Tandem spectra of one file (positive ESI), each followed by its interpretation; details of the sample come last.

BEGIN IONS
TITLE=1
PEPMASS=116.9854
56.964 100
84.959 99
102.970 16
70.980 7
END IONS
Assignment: Likely inorganic or metal-containing ion. Estimated probability 0.80. Eluted at 8.7 min.

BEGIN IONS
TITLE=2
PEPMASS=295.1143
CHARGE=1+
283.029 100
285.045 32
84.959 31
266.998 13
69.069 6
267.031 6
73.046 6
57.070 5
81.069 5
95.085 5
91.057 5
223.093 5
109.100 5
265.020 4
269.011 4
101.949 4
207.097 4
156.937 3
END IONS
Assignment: Best ion formula, uncertain: C13H20NaO6+. This scan alone may not settle the call. Much of the strong signal is not assigned to this ion. Eluted at 8.8 min.

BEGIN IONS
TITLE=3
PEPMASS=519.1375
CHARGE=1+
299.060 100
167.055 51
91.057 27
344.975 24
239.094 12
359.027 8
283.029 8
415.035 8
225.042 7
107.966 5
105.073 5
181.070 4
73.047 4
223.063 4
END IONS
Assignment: Likely siloxane background ion. Estimated probability 0.95. Eluted at 8.8 min.

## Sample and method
Instrument: Orbitrap Fusion Lumos
Study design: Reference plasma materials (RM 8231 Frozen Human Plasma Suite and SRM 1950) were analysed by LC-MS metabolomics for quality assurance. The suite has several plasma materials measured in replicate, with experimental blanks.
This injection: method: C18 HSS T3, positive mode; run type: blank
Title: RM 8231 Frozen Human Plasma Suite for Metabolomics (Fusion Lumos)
